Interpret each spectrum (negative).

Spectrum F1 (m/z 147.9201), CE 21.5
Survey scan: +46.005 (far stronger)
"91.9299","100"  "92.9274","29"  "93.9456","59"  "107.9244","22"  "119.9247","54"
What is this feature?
Reads as inorganic or metal-containing ion. Elutes at 2427 s.

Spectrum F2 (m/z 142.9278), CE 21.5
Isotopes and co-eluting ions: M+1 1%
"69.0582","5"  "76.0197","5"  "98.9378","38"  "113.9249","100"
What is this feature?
Reads as inorganic or metal-containing ion. Elutes at 2428 s.

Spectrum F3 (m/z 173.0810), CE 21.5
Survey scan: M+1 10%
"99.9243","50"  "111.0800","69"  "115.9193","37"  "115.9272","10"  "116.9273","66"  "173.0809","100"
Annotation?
Reads as inorganic or metal-containing ion. A better scan would help confirm this. Elutes at 2428 s.

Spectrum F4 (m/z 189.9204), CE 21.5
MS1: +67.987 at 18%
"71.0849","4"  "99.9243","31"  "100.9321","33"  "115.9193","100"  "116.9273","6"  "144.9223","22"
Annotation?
Reads as inorganic or metal-containing ion. Elutes at 2428 s.

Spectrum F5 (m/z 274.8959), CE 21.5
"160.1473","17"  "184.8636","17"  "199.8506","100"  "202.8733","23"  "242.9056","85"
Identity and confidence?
Reads as inorganic or metal-containing ion. Elutes at 2429 s.

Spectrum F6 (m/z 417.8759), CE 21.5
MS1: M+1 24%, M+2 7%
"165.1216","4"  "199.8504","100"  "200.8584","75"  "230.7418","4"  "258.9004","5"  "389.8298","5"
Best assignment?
Reads as inorganic or metal-containing ion. Elutes at 2429 s.

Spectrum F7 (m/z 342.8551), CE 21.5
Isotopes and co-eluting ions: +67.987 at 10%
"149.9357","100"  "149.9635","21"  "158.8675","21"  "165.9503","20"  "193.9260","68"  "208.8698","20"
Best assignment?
Reads as inorganic or metal-containing ion. A better scan would help confirm this. Elutes at 2429 s.

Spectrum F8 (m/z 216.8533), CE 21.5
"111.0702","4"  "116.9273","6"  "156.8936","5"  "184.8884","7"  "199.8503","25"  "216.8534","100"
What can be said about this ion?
Reads as inorganic or metal-containing ion. Elutes at 2430 s.

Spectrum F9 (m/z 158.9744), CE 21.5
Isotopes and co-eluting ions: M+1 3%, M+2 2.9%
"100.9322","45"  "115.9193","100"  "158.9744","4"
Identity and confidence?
Reads as inorganic or metal-containing ion. Elutes at 2430 s.

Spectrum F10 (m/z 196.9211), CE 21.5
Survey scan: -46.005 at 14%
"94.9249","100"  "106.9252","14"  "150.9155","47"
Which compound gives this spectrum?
Reads as inorganic or metal-containing ion. A better scan would help confirm this. Elutes at 2430 s.

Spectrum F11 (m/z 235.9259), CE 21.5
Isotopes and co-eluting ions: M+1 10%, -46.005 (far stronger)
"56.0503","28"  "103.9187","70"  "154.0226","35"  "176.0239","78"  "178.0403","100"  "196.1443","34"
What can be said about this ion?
Reads as inorganic or metal-containing ion. A better scan would help confirm this. Elutes at 2431 s.

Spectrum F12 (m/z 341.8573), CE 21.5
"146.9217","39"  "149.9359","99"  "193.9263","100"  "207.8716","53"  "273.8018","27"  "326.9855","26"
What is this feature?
Reads as inorganic or metal-containing ion. Elutes at 2432 s.

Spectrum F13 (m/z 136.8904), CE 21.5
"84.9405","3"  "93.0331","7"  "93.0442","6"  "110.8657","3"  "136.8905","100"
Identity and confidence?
Reads as inorganic or metal-containing ion. A better scan would help confirm this. Elutes at 2432 s.

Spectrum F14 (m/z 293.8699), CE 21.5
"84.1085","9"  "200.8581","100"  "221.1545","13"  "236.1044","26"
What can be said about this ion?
Reads as inorganic or metal-containing ion. Elutes at 2432 s.

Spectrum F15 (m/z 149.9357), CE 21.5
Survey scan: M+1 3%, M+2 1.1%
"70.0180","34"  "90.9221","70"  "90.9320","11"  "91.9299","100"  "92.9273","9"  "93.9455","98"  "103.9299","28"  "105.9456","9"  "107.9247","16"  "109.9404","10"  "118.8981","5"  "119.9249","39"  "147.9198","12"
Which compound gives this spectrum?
Reads as inorganic or metal-containing ion. Elutes at 2433 s.

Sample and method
Source: Solanum lycopersicum
Instrument: Thermo Q Exactive Plus Orbitrap
Preparation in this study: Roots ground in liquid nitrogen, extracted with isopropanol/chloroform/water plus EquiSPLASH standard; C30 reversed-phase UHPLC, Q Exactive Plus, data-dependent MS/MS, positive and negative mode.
Treatment: hypoxia (48 h waterlogging)
Material: roots
Method: C30 reversed phase, negative mode
Strain: Moneymaker
Extract: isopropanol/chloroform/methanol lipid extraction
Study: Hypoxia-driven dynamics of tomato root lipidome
